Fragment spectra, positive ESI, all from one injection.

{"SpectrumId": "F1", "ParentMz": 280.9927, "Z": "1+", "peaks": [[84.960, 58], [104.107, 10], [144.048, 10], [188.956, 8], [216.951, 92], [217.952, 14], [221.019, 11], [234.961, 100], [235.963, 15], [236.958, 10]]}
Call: Reads as inorganic or metal-containing ion. Elutes at 0.3 min.

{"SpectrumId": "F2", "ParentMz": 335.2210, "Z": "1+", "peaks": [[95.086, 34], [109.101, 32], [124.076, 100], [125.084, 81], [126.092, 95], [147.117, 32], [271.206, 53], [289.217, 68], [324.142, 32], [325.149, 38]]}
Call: The ion is C20H31O4+. Elutes at 3.3 min.
Peaks: 289.217: C19H29O2+ | 271.206: C19H27O+ | 147.117: C11H15+ | 109.101: C8H13+ | 95.086: C7H11+
Chance of each structure for C20H30O4 [M+H]+: C=CC1(C)CC(O)C2(CCC3C(C)(C(=O)O)CCCC3(C)C2=O)C1, p=0.27 | Agathic acid, C=C1CCC2C(C)(C(=O)O)CCCC2(C)C1CCC(C)=CC(=O)O, p=0.13 | none of these, p=0.60

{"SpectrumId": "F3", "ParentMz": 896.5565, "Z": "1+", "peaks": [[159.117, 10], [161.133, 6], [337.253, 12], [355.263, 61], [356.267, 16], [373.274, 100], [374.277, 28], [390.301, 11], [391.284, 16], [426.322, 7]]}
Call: By mass alone: 161.133 C12H17+, 159.117 C12H15+. No confident formula. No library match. Elutes at 4.1 min.

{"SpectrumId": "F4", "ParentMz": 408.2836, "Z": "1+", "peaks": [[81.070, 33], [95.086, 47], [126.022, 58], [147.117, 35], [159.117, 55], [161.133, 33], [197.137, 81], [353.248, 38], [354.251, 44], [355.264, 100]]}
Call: C24H39O5+; most likely C24H38O5 as [M+H]+. No structure assigned. The selected precursor is its M+1 isotope peak. Elutes at 4.2 min.

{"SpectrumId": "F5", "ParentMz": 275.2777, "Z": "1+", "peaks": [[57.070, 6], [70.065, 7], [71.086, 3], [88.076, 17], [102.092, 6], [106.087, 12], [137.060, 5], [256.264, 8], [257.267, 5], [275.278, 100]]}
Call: Tentative composition C16H36NO2+. The selected precursor is its M+1 isotope peak. Elutes at 4.4 min.

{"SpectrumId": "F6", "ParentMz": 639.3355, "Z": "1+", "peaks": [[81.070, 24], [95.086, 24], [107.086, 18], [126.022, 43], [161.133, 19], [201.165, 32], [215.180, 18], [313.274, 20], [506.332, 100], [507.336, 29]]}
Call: C29H55N2O9S2+; most likely C29H51NO9S2 as [M+NH4]+. No structure assigned. Elutes at 4.6 min.
Peaks: 313.274: C19H37O3+ | 215.180: C16H23+ | 201.165: C15H21+ | 161.133: C12H17+ | 126.022: C2H8NO3S+ | 107.086: C8H11+ | 95.086: C7H11+ | 81.070: C6H9+

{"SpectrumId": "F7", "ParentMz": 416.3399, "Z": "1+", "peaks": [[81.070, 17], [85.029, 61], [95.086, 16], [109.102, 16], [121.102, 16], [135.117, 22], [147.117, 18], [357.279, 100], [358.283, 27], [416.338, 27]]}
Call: By mass alone: 147.117 C11H15+, 135.117 C10H15+, 121.102 C9H13+, 109.102 C8H13+, 95.086 C7H11+, 85.029 C4H5O2+, 81.070 C6H9+. No confident formula. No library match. Elutes at 4.6 min.

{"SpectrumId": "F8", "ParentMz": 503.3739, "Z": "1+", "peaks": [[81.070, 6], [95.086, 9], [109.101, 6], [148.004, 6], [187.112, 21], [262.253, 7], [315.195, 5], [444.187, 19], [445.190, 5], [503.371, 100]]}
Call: By mass alone: 109.101 C8H13+, 95.086 C7H11+, 81.070 C6H9+. No confident formula. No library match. Elutes at 4.8 min.

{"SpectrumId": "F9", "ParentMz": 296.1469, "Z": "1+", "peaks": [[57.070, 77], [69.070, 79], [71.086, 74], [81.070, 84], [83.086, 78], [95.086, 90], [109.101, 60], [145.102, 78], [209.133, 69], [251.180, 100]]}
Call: By mass alone: 145.102 C11H13+, 109.101 C8H13+, 95.086 C7H11+, 83.086 C6H11+, 81.070 C6H9+, 71.086 C5H11+, 69.070 C5H9+, 57.070 C4H9+. No confident formula. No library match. Elutes at 5.1 min.

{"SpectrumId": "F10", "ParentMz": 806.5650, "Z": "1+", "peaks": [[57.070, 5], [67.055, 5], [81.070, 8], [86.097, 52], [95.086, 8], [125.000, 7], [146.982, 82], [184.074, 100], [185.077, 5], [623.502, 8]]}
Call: Tentative composition C44H82NNaO8P+. Likely class: Glycerophospholipids. Elutes at 5.4 min.
Peaks: 146.982: C2H5NaO4P+ | 95.086: C7H11+ | 86.097: C5H12N+ | 81.070: C6H9+ | 67.055: C5H7+ | 57.070: C4H9+

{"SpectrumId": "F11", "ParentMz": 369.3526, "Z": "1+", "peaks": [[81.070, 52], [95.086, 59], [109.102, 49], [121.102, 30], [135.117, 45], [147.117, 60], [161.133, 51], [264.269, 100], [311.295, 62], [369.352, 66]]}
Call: The ion is C27H45+. Elutes at 5.5 min.
Peaks: 369.352: C27H45+ (precursor) | 161.133: C12H17+ | 147.117: C11H15+ | 135.117: C10H15+ | 121.102: C9H13+ | 109.102: C8H13+ | 95.086: C7H11+ | 81.070: C6H9+
Chance of each structure: Cholestan-3-One, CC(C)CCCC(C)C1CCC2C3CCC4CC(=O)CCC4(C)C3CCC12C as [M+H-H2O]+, p=0.12 | 5-beta-cholestan-3-beta,6-beta-diol, CC(C)CCCC(C)C1CCC2C3CC(O)C4CC(O)CCC4(C)C3CCC12C as [M+H-2H2O]+, p=0.06 | 5beta-cholestane-3alpha,7alpha-diol, CC(C)CCCC(C)C1CCC2C3C(O)CC4CC(O)CCC4(C)C3CCC12C as [M+H-2H2O]+, p=0.05 | Cholesta-3,5-diene, CC(C)CCCC(C)C1CCC2C3CC=C4C=CCCC4(C)C3CCC12C as [M+H]+, p=0.04 | none of these, p=0.73

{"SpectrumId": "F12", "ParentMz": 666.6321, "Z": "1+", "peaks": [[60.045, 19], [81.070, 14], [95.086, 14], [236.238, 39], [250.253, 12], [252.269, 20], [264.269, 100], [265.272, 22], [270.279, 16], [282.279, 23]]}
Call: By mass alone: 95.086 C7H11+, 81.070 C6H9+, 60.045 C2H6NO+. Candidate ion formulas, none certain: C42H85NO2P+, score 0.17. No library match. Elutes at 6.7 min.

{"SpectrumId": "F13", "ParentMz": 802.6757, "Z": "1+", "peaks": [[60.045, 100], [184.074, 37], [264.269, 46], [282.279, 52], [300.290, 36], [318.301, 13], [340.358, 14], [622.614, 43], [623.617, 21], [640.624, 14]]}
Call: Mass differences fit C6H10O5 to 640.624, C6H12O6 to 622.614. By mass alone: 60.045 C2H6NO+. No confident formula. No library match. Elutes at 6.7 min.

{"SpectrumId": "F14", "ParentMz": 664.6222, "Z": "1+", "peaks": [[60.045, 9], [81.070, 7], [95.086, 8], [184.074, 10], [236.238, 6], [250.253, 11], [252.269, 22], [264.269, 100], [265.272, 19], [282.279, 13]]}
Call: C42H82NO4+; most likely C42H81NO4 as [M+H]+. No structure assigned. Elutes at 7.5 min.
Peaks: 282.279: C18H36NO+ | 264.269: C18H34N+ | 252.269: C17H34N+ | 250.253: C17H32N+ | 236.238: C16H30N+ | 184.074: C9H12O4+• | 95.086: C7H11+ | 81.070: C6H9+ | 60.045: C2H6NO+

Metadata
Organism: Mus musculus
MS platform: Q-Exactive
Study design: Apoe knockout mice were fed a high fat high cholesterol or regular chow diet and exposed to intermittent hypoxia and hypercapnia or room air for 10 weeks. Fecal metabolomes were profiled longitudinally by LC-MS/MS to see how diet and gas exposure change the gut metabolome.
Material: feces
Genotype: Apoe knockout
Dataset: ApoEKO IHC mousegut
